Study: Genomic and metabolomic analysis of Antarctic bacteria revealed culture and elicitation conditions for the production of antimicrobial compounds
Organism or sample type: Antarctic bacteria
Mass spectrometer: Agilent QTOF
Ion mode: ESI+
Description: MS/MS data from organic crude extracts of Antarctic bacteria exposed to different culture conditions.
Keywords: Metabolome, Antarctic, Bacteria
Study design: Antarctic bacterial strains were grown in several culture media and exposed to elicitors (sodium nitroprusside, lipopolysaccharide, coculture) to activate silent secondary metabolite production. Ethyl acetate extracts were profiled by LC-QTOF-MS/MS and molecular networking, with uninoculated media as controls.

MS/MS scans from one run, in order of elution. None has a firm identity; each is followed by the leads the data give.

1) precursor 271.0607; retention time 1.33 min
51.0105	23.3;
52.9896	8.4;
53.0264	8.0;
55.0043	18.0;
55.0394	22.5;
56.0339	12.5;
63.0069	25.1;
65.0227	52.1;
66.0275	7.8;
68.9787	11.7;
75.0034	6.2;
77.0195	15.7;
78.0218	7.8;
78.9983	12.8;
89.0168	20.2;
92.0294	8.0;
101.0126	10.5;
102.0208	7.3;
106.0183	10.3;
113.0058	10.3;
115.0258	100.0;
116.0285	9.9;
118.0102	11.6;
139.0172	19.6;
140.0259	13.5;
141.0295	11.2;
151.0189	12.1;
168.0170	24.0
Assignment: Tentative composition C15H11O5+. A better scan would help confirm this. Much of the strong signal is not assigned to this ion.

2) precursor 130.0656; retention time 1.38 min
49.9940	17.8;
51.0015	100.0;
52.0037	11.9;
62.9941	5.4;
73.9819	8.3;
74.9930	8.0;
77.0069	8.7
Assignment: Tentative composition C9H8N+. Much of the strong signal is not assigned to this ion.

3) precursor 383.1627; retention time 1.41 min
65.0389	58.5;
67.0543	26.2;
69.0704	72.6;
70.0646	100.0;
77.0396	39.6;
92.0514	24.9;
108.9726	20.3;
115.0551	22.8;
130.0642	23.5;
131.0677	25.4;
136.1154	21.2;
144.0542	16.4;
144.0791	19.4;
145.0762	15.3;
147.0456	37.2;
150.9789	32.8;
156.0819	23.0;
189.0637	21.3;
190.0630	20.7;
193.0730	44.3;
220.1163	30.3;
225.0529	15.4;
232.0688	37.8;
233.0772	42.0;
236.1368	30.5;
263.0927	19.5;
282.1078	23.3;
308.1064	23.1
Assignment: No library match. No confident formula. Fragments with one fitting formula: 70.0646 C4H8N+, 69.0704 C5H9+, 67.0543 C5H7+, 65.0389 C5H5+.

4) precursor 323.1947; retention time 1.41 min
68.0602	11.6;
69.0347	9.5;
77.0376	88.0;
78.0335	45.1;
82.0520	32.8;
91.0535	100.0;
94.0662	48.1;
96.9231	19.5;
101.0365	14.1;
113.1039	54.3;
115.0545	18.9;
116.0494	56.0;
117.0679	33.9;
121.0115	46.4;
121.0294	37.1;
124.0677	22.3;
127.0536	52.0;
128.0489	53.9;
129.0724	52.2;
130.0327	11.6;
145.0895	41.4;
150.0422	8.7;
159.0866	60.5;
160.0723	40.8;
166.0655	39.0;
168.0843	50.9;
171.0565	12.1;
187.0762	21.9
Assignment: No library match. No confident formula. Fragments with one fitting formula: 116.0494 C8H6N+, 115.0545 C9H7+, 94.0662 C6H8N+, 69.0347 C4H5O+.

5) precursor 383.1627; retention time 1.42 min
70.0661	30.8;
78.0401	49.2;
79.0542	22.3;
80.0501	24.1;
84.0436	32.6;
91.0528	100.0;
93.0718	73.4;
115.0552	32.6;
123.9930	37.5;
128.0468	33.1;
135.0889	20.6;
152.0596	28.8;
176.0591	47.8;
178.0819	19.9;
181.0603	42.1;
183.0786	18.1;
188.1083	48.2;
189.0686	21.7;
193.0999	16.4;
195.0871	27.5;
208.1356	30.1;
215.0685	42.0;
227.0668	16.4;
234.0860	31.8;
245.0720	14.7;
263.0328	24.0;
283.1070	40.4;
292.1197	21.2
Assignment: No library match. No confident formula. Fragments with one fitting formula: 80.0501 C5H6N+, 79.0542 C6H7+, 70.0661 C4H8N+.

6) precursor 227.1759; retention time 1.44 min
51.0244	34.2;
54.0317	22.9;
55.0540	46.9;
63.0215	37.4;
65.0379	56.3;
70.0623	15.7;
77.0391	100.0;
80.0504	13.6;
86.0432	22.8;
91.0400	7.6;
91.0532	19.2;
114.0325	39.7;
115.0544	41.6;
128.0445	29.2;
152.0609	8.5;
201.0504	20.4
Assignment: Tentative composition C12H23N2O2+. A better scan would help confirm this.
Annotated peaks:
51.0244 C4H3+
55.0540 C4H7+
63.0215 C5H3+
65.0379 C5H5+
77.0391 C6H5+
80.0504 C5H6N+
91.0532 C7H7+
115.0544 C9H7+
Chance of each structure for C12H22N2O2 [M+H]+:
1-N,2-N-bis(prop-2-enoxy)cyclohexane-1,2-diamine, C=CCONC1CCCCC1NOCC=C: 9%
CC(=NOCC(O)CNC(C)(C)C)C1C=C1 (in silico): 7%
none of these: 84%

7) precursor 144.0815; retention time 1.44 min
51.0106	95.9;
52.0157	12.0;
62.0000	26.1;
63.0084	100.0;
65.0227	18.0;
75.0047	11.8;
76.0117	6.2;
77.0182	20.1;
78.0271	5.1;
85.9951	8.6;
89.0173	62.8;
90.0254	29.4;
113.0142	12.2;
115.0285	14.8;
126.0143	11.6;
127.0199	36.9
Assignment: Ion formula C10H10N+; adduct and structure open. A better scan would help confirm this. Much of the strong signal is not assigned to this ion.

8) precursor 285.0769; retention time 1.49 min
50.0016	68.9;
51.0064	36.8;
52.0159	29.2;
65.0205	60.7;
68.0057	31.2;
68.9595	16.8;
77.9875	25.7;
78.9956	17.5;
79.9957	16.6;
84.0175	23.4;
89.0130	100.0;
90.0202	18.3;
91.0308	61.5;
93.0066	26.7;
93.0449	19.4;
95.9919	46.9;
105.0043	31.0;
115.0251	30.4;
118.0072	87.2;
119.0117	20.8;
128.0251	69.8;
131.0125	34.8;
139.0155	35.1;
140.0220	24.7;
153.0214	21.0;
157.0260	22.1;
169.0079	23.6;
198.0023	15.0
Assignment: Ion formula C16H13O5+; adduct and structure open. A better scan would help confirm this. Much of the strong signal is not assigned to this ion.

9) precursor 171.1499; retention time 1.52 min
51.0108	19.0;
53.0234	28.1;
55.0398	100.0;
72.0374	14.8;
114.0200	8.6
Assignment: Tentative composition C9H19N2O+. A better scan would help confirm this. Much of the strong signal is not assigned to this ion.

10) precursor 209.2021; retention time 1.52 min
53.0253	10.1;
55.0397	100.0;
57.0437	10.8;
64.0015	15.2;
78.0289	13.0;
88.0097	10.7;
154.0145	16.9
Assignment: Tentative composition C13H25N2+. A better scan would help confirm this. Much of the strong signal is not assigned to this ion.

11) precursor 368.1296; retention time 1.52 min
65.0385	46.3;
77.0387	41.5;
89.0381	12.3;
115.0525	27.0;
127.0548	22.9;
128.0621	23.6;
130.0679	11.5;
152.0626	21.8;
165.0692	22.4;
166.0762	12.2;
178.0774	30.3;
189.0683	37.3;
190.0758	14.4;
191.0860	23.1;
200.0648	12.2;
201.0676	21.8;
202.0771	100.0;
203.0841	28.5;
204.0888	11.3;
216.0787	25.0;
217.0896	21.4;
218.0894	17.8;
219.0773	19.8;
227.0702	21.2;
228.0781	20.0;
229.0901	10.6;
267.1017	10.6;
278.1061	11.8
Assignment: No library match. No confident formula. Fragments with one fitting formula: 77.0387 C6H5+, 65.0385 C5H5+.

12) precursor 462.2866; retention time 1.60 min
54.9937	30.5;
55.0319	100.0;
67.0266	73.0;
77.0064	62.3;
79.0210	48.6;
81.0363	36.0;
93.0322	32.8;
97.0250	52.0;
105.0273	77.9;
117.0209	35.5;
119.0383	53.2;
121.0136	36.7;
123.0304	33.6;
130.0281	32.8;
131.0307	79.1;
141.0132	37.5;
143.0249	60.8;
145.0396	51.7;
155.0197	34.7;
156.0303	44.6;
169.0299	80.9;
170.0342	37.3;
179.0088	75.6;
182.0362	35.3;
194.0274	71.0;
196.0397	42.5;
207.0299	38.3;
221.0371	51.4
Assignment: Tentative composition C26H40NO6+. A better scan would help confirm this. Much of the strong signal is not assigned to this ion.

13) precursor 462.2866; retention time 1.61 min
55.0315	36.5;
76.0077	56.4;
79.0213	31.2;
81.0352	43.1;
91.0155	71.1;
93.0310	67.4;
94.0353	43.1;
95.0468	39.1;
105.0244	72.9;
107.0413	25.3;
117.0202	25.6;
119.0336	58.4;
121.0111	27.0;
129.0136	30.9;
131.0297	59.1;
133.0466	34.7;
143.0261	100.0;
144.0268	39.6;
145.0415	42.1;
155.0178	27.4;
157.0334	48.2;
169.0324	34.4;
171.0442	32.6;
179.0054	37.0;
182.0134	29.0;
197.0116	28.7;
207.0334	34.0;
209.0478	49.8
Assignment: Tentative composition C26H40NO6+. A better scan would help confirm this. Much of the strong signal is not assigned to this ion.

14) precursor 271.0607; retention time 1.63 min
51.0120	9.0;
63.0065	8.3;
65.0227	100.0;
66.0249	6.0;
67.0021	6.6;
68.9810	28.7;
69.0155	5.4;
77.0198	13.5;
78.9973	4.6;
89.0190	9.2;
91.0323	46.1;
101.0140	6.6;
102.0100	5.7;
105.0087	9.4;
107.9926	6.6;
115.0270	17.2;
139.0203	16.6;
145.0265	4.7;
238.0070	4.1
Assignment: Ion formula C15H11O5+; adduct and structure open. A better scan would help confirm this. Much of the strong signal is not assigned to this ion.

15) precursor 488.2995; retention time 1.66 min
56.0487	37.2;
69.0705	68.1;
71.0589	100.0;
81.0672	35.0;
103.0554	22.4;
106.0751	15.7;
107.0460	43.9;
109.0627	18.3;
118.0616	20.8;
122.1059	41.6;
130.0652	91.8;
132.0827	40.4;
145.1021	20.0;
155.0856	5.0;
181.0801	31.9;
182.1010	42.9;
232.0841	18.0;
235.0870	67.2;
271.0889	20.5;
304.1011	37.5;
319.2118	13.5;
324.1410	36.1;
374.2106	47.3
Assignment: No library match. No confident formula. Fragments with one fitting formula: 155.0856 C12H11+, 130.0652 C9H8N+, 71.0589 C3H7N2+, 69.0705 C5H9+, 56.0487 C3H6N+.

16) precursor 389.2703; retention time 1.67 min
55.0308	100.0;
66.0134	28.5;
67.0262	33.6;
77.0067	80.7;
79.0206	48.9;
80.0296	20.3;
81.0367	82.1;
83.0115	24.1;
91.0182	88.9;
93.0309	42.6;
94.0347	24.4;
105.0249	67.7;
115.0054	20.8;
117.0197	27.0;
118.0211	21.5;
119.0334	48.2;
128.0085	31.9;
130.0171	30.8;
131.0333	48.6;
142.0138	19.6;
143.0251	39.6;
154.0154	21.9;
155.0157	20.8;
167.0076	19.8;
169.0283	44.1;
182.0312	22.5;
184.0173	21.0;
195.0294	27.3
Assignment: Tentative composition C24H37O4+. A better scan would help confirm this. Much of the strong signal is not assigned to this ion.

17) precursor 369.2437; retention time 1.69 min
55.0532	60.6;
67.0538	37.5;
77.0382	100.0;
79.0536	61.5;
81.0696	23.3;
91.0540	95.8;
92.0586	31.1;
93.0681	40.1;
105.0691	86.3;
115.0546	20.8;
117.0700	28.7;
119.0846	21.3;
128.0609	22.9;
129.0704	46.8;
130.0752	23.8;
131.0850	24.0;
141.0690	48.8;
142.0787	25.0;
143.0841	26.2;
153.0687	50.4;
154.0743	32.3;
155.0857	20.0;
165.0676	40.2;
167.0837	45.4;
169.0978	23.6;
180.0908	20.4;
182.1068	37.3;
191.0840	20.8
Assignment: Tentative composition C24H33O3+. Another ion of the same compound would help confirm this.
Annotated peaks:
55.0532 C4H7+
67.0538 C5H7+
77.0382 C6H5+
79.0536 C6H7+
81.0696 C6H9+
91.0540 C7H7+
93.0681 C7H9+
105.0691 C8H9+
115.0546 C9H7+
117.0700 C9H9+
119.0846 C9H11+
129.0704 C10H9+
131.0850 C10H11+
141.0690 C11H9+
143.0841 C11H11+
153.0687 C12H9+
155.0857 C12H11+
167.0837 C13H11+
191.0840 C15H11+

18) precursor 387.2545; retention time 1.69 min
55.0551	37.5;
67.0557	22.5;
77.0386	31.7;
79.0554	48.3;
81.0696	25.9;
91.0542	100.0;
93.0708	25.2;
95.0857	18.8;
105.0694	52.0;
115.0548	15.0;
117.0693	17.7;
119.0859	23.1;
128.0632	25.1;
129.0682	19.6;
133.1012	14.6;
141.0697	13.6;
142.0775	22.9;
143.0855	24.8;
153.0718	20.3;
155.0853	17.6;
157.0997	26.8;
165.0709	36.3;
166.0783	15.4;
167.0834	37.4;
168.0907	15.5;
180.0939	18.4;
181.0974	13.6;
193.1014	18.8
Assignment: [M+H]+ of C24H34O4; best candidate, uncertain: Medroxyprogesterone acetate, CC(=O)OC1(C(C)=O)CCC2C3CC(C)=C4CC(=O)CCC4(C)C3CCC21C. A better scan would help confirm this.
Annotated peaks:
55.0551 C4H7+
77.0386 C6H5+
79.0554 C6H7+
81.0696 C6H9+
91.0542 C7H7+
93.0708 C7H9+
95.0857 C7H11+
105.0694 C8H9+
115.0548 C9H7+
117.0693 C9H9+
119.0859 C9H11+
129.0682 C10H9+
133.1012 C10H13+
141.0697 C11H9+
143.0855 C11H11+
155.0853 C12H11+
157.0997 C12H13+
165.0709 C13H9+
167.0834 C13H11+
193.1014 C15H13+
Chance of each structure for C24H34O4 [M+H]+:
Medroxyprogesterone acetate, CC(=O)OC1(C(C)=O)CCC2C3CC(C)=C4CC(=O)CCC4(C)C3CCC21C: 57%
none of these: 43%

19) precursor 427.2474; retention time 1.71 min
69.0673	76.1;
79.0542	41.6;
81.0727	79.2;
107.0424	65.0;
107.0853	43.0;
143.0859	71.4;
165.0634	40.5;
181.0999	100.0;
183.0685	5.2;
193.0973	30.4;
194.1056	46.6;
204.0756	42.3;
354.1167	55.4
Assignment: Tentative composition C24H36NaO5+. Another ion of the same compound would help confirm this.
Annotated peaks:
79.0542 C6H7+
107.0853 C8H11+
143.0859 C11H11+
